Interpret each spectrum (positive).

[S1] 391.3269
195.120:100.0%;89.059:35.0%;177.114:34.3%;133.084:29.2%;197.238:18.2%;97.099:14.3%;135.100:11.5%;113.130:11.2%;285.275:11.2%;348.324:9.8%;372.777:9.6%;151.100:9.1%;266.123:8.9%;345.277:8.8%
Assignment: Small ions: 135.100 C6H15O3+, 89.059 C4H9O2+. Commonly read as 89.059 (polyethylene glycol unit), though other structures fit. Formula: undetermined. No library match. RT 7.4 min.

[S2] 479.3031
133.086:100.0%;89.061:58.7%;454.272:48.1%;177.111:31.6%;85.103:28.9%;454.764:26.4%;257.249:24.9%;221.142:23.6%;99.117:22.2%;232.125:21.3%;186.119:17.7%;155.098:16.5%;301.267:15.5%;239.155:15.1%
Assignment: Small ions: 99.117 C7H15+, 89.061 C4H9O2+, 85.103 C6H13+. Commonly read as 89.061 (polyethylene glycol unit), though other structures fit. Formula: undetermined. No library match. RT 6.5 min.

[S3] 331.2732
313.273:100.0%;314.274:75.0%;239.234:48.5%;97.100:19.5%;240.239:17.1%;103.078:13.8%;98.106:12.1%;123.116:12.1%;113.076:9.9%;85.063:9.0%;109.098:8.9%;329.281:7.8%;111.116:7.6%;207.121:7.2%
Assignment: Small ions: 111.116 C8H15+, 97.100 C7H13+. Formula: undetermined. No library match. RT 7.1 min.

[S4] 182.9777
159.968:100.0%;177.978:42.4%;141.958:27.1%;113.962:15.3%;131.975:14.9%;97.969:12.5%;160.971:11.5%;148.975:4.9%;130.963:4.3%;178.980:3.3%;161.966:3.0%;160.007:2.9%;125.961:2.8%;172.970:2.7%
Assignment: Likely inorganic or metal-containing ion. (p = 0.80). RT 10.0 min.

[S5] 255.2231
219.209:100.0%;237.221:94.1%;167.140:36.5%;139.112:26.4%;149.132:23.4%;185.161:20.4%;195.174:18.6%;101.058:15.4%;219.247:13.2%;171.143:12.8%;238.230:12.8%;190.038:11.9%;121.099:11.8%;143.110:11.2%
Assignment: Mass differences fit HCl to 219.247. Formula: undetermined. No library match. RT 7.2 min.

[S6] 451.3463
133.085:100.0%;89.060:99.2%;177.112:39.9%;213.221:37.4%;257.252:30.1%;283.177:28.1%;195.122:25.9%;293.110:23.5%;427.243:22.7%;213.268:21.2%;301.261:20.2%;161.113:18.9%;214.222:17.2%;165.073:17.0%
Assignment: Small ions: 89.060 C4H9O2+. Commonly read as 89.060 (polyethylene glycol unit), though other structures fit. Formula: undetermined. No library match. RT 6.7 min.

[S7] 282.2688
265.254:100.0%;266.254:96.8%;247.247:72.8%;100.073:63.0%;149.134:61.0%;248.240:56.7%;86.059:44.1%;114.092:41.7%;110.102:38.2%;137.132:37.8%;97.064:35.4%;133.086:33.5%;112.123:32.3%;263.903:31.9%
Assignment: Formula: undetermined. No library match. RT 7.2 min.

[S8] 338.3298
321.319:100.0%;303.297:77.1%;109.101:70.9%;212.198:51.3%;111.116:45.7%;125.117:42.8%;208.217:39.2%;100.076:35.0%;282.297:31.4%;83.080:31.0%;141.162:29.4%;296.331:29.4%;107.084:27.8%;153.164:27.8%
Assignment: Small ions: 111.116 C8H15+. Formula: undetermined. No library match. RT 8.4 min.

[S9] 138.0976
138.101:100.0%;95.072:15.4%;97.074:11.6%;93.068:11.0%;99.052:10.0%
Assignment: Likely inorganic or metal-containing ion. A better scan would help confirm this. (p = 0.72). RT 9.9 min.

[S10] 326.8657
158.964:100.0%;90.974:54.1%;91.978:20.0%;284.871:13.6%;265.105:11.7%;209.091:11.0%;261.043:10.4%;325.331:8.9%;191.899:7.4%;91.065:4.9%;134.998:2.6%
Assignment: Likely inorganic or metal-containing ion. (p = 0.80). RT 9.9 min.

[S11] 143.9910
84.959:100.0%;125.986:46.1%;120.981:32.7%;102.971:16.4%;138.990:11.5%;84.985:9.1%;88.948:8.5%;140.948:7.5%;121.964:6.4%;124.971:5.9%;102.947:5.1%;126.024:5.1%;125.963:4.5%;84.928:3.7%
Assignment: Likely inorganic or metal-containing ion. (p = 0.80). RT 10.0 min.

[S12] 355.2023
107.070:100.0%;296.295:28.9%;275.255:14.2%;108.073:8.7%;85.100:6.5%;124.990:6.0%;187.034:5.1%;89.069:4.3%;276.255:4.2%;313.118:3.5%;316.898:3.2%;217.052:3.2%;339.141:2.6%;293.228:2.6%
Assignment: Small ions: 107.070 C4H11O3+, 85.100 C6H13+. Formula: undetermined. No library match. RT 5.9 min.

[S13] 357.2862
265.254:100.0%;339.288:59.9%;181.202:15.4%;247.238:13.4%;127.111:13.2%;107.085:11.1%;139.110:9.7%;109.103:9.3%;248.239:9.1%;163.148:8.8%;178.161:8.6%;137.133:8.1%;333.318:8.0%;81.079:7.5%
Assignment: Small ions: 137.133 C10H17+. Formula: undetermined. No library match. RT 7.3 min.

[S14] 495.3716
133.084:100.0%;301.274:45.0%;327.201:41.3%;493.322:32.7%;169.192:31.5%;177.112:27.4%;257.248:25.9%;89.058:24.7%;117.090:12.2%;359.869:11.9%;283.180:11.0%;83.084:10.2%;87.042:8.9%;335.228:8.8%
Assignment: Small ions: 89.058 C4H9O2+, 83.084 C6H11+. Commonly read as 89.058 (polyethylene glycol unit), though other structures fit. Formula: undetermined. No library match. RT 6.6 min.

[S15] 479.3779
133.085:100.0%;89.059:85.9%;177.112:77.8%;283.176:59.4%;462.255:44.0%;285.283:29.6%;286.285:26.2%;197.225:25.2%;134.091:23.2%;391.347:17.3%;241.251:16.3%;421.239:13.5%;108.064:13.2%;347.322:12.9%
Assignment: Small ions: 108.064 C3H10NO3+, 89.059 C4H9O2+. Commonly read as 89.059 (polyethylene glycol unit), though other structures fit. Formula: undetermined. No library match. RT 7.3 min.

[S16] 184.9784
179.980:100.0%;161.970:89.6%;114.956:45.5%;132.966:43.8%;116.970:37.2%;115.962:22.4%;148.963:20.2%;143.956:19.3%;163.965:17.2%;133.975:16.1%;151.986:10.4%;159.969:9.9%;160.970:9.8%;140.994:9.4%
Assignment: Likely inorganic or metal-containing ion. (p = 0.80). RT 10.0 min.

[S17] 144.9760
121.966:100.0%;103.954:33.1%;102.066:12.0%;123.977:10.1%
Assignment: Likely inorganic or metal-containing ion. A better scan would help confirm this. (p = 0.77). RT 9.2 min.

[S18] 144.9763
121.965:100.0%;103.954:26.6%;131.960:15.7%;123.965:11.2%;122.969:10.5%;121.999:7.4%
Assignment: Likely inorganic or metal-containing ion. (p = 0.80). RT 9.9 min.

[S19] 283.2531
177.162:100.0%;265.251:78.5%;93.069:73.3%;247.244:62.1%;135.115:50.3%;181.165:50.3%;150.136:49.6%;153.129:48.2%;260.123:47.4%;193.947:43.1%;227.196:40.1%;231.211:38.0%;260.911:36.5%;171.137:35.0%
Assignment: Formula: undetermined. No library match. RT 6.4 min.

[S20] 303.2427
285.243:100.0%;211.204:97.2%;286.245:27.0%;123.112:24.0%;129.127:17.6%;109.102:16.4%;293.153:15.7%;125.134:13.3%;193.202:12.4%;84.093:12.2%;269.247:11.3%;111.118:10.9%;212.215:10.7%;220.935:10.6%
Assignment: Small ions: 125.134 C9H17+, 111.118 C8H15+, 109.102 C8H13+. Formula: undetermined. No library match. RT 6.4 min.

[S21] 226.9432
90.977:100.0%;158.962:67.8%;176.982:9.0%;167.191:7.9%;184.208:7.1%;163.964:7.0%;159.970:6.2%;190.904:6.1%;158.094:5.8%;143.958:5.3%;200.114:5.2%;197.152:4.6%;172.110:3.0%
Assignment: Likely inorganic or metal-containing ion. A better scan would help confirm this. (p = 0.78). RT 9.9 min.

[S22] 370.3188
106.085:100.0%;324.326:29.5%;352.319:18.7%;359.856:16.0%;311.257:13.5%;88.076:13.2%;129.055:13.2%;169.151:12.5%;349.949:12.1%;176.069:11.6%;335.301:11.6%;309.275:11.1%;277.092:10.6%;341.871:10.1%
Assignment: Small ions: 106.085 C4H12NO2+, 88.076 C4H10NO+. Formula: undetermined. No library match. RT 6.8 min.

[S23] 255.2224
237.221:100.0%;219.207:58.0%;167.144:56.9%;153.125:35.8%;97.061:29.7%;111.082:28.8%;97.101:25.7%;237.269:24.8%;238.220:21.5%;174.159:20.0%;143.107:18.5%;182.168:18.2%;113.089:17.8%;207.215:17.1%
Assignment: Formula: undetermined. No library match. RT 6.0 min.

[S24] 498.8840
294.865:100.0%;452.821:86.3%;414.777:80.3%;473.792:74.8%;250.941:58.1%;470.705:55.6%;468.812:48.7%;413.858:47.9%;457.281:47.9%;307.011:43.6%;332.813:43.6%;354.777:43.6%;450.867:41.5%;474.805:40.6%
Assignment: Likely inorganic or metal-containing ion. A better scan would help confirm this. (p = 0.67). RT 10.0 min.

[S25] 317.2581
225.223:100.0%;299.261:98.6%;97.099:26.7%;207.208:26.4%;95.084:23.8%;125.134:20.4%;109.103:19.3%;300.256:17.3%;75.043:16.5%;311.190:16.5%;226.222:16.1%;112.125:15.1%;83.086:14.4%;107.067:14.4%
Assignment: Small ions: 125.134 C9H17+, 83.086 C6H11+, 75.043 C3H7O2+. Formula: undetermined. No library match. RT 6.8 min.

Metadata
Source: Homo sapiens
Instrument: maXis
Sample: extract: ethanol-water 1:1; material: facial skin swab; clinical group: healthy; method: C18 reverse phase, ESI positive, maXis
Title: Shiseido skin samples
